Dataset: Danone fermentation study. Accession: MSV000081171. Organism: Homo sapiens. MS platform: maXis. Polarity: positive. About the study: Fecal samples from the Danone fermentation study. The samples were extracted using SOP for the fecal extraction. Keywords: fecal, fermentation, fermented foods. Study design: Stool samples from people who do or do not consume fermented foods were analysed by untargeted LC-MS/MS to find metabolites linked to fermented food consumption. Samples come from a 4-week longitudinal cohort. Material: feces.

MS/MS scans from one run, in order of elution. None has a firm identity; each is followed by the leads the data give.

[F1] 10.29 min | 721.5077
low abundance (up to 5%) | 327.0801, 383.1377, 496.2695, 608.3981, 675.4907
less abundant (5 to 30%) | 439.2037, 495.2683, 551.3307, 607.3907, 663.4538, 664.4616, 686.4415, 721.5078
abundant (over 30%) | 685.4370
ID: Best ion formula, uncertain: C44H70N2O4P+. Another ion of the same compound would help confirm this. Much of the strong signal is not assigned to this ion.

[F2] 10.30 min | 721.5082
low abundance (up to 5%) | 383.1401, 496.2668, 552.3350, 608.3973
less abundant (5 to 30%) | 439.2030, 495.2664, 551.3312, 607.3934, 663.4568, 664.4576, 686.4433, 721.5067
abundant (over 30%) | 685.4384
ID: Best ion formula, uncertain: C44H70N2O4P+. Another ion of the same compound would help confirm this. Much of the strong signal is not assigned to this ion.

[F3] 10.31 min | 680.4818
less abundant (5 to 30%) | 117.0895, 327.0767, 365.1358, 383.1424, 409.2718, 438.2912, 447.2919, 496.2705, 505.3375, 552.3329 [C34H49O4P+•], 608.3962, 677.4131
abundant (over 30%) | 439.2048, 495.2656 [C30H40O4P+], 551.3296, 607.3907 [C38H56O4P+ (C4H11N lost)], 663.4546 [C42H64O4P+ (NH3 lost)], 664.4609
ID: Likely Tris(2,4-di-tert-butylphenyl)phosphate, CC(C)(C)c1ccc(OP(=O)(Oc2ccc(C(C)(C)C)cc2C(C)(C)C)Oc2ccc(C(C)(C)C)cc2C(C)(C)C)c(C(C)(C)C)c1 (C42H63O4P, [M+NH4]+). Likely class: Organic phosphoric acids and derivatives.
Possible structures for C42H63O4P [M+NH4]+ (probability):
Tris(2,4-di-tert-butylphenyl)phosphate, CC(C)(C)c1ccc(OP(=O)(Oc2ccc(C(C)(C)C)cc2C(C)(C)C)Oc2ccc(C(C)(C)C)cc2C(C)(C)C)c(C(C)(C)C)c1: 75%
something else: 25%

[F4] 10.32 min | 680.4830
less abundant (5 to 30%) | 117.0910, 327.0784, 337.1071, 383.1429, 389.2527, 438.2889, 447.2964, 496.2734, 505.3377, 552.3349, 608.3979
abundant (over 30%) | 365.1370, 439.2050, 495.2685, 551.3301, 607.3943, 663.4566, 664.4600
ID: Best ion formula, uncertain: C42H67NO4P+.

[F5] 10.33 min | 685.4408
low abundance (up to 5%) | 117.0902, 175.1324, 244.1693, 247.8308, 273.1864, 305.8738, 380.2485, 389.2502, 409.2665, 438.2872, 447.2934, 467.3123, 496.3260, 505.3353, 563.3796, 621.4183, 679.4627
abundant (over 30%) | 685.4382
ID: Not annotated.

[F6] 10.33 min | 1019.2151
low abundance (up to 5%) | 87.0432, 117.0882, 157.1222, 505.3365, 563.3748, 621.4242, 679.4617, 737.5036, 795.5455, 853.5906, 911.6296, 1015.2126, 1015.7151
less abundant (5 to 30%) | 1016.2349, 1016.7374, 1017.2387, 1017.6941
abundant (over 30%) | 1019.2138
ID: By mass alone: 157.1222 C9H17O2+, 87.0432 C4H7O2+.

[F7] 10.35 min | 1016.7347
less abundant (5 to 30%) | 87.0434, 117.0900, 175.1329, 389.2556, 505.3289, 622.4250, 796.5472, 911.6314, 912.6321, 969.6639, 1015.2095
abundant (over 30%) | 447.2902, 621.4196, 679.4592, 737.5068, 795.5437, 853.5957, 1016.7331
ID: By mass alone: 87.0434 C4H7O2+.

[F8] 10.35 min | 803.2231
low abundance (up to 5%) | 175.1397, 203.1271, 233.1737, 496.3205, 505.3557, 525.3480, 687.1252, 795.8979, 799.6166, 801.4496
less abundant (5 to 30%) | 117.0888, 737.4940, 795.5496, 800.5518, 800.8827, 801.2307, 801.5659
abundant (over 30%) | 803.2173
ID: Best ion formula, uncertain: C34H43O22+.

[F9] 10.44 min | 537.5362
low abundance (up to 5%) | 254.2421, 300.3075, 310.3143, 534.5560, 535.3140
less abundant (5 to 30%) | 281.2912, 283.2836
abundant (over 30%) | 282.2788 [C18H36NO+], 299.3047 [C18H39N2O+], 537.5366 [precursor]
ID: Tentatively N-[2-(hexadecanoylamino)ethyl]hexadecanamide, CCCCCCCCCCCCCCCC(=O)NCCNC(=O)CCCCCCCCCCCCCCC or a related isomer (C34H68N2O2, [M+H]+). A better scan would help confirm this.
Possible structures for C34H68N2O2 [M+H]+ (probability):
N-[2-(hexadecanoylamino)ethyl]hexadecanamide, CCCCCCCCCCCCCCCC(=O)NCCNC(=O)CCCCCCCCCCCCCCC: 70%
something else: 30%

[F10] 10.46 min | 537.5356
low abundance (up to 5%) | 284.2856, 300.3076, 310.3052
less abundant (5 to 30%) | 281.2960, 283.2820, 299.3058 [C18H39N2O+]
abundant (over 30%) | 282.2787 [C18H36NO+], 537.5345 [precursor]
ID: Tentatively N-[2-(hexadecanoylamino)ethyl]hexadecanamide, CCCCCCCCCCCCCCCC(=O)NCCNC(=O)CCCCCCCCCCCCCCC or a related isomer (C34H68N2O2, [M+H]+). A better scan would help confirm this.
Possible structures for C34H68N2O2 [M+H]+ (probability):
N-[2-(hexadecanoylamino)ethyl]hexadecanamide, CCCCCCCCCCCCCCCC(=O)NCCNC(=O)CCCCCCCCCCCCCCC: 70%
something else: 30%

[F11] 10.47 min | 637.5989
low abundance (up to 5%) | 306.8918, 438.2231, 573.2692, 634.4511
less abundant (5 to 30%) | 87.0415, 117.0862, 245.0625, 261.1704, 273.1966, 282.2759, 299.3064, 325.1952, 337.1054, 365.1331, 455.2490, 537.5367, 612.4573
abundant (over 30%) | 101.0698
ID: Reads as inorganic or metal-containing ion. A better scan would help confirm this.

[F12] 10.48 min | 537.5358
low abundance (up to 5%) | 300.3087
less abundant (5 to 30%) | 281.2945 [C18H37N2+], 283.2836, 299.3054 [C18H39N2O+]
abundant (over 30%) | 282.2794 [C18H36NO+], 537.5361 [precursor]
ID: Tentatively N-[2-(hexadecanoylamino)ethyl]hexadecanamide, CCCCCCCCCCCCCCCC(=O)NCCNC(=O)CCCCCCCCCCCCCCC or a related isomer (C34H68N2O2, [M+H]+). Likely class: Fatty Acyls.
Possible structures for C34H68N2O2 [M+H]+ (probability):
N-[2-(hexadecanoylamino)ethyl]hexadecanamide, CCCCCCCCCCCCCCCC(=O)NCCNC(=O)CCCCCCCCCCCCCCC: 68%
something else: 32%

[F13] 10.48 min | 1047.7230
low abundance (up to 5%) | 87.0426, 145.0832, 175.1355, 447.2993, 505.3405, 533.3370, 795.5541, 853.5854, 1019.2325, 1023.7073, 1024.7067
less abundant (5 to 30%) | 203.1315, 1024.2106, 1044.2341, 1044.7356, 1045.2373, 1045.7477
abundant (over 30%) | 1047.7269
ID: By mass alone: 87.0426 C4H7O2+.

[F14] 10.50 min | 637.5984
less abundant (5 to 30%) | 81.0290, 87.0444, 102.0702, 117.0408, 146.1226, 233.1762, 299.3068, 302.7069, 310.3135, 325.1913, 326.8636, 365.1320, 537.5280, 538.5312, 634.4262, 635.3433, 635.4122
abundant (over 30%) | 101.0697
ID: Reads as inorganic or metal-containing ion. A better scan would help confirm this.

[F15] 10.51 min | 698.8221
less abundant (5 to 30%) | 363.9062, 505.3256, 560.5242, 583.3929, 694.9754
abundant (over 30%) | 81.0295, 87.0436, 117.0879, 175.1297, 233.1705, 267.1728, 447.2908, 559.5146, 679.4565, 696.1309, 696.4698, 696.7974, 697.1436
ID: By mass alone: 87.0436 C4H7O2+.

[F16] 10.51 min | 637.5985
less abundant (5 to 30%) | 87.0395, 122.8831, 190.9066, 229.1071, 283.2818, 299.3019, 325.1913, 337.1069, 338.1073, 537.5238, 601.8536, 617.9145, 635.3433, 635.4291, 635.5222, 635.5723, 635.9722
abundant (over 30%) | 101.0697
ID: Reads as inorganic or metal-containing ion. A better scan would help confirm this.

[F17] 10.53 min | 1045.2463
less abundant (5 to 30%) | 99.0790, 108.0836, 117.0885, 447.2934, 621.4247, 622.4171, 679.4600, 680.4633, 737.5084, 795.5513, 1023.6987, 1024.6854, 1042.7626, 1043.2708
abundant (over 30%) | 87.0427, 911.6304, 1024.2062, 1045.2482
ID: By mass alone: 87.0427 C4H7O2+.

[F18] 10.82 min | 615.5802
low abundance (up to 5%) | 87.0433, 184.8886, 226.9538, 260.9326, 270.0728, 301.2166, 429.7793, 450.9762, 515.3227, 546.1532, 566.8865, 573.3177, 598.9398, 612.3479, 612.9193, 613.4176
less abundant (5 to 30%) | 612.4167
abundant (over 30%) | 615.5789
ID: Best ion formula, uncertain: C38H76N2NaO2+. Another ion of the same compound would help confirm this.

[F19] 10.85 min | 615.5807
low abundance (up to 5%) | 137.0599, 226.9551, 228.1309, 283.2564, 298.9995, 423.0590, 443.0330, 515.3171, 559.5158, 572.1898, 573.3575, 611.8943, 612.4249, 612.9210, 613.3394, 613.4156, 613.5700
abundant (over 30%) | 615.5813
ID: Best ion formula, uncertain: C38H76N2NaO2+. Another ion of the same compound would help confirm this.

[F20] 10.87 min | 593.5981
low abundance (up to 5%) | 94.0429, 238.9523, 244.7488, 313.0175, 322.1742, 328.3129, 338.2877, 365.1296, 551.0547, 591.2576
less abundant (5 to 30%) | 309.3304, 311.3202, 312.3188, 327.3419, 590.3970, 591.3962
abundant (over 30%) | 310.3100 [C20H40NO+], 593.6019 [precursor]
ID: Tentatively CCCCCCCCCCCCCCCCCC(=O)NCCNC(=O)CCCCCCCCCCCCCCCCC or a related isomer (C38H76N2O2, [M+H]+). Likely class: Fatty Acyls.
Possible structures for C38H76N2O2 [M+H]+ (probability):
CCCCCCCCCCCCCCCCCC(=O)NCCNC(=O)CCCCCCCCCCCCCCCCC: 68%
something else: 32%

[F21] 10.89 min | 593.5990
low abundance (up to 5%) | 133.0839, 226.9511, 282.2776 [C18H36NO+], 328.3493, 338.3409 [C22H44NO+], 365.1369, 430.9205, 525.2885, 590.0619, 590.5550, 591.3723, 591.4843
less abundant (5 to 30%) | 309.3240 [C20H41N2+], 311.3165, 327.3370 [C20H43N2O+], 590.4011
abundant (over 30%) | 310.3092 [C20H40NO+], 593.5984 [precursor]
ID: [M+H]+ of C38H76N2O2; probably CCCCCCCCCCCCCCCCCC(=O)NCCNC(=O)CCCCCCCCCCCCCCCCC or a near isomer. Likely class: Fatty Acyls.
Possible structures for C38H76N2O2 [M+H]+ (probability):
CCCCCCCCCCCCCCCCCC(=O)NCCNC(=O)CCCCCCCCCCCCCCCCC: 72%
something else: 28%

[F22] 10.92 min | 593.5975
low abundance (up to 5%) | 282.2749, 283.2463, 309.2920, 310.2648, 312.3262, 461.0046, 513.3447, 525.2912, 591.0819
less abundant (5 to 30%) | 309.3282, 327.3376, 328.3404, 590.3980, 590.7216, 591.3730
abundant (over 30%) | 310.3105 [C20H40NO+], 311.3114, 593.5984 [precursor]
ID: Tentatively CCCCCCCCCCCCCCCCCC(=O)NCCNC(=O)CCCCCCCCCCCCCCCCC or a related isomer (C38H76N2O2, [M+H]+). A better scan would help confirm this.
Possible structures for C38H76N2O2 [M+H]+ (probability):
CCCCCCCCCCCCCCCCCC(=O)NCCNC(=O)CCCCCCCCCCCCCCCCC: 63%
CC(C)CCCCCCCCCCCCCCC(=O)NCCNC(=O)CCCCCCCCCCCCCCC(C)C: 4%
something else: 33%

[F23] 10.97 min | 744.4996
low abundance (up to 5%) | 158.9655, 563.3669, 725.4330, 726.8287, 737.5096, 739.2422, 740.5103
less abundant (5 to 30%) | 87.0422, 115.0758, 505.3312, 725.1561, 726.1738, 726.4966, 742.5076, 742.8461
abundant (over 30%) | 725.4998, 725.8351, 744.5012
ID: By mass alone: 115.0758 C6H11O2+.

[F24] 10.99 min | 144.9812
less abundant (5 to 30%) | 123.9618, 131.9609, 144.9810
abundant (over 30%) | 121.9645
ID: Reads as inorganic or metal-containing ion.

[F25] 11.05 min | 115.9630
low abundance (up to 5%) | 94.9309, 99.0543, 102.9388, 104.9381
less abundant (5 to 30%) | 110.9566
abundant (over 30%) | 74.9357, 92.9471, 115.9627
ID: Reads as inorganic or metal-containing ion.
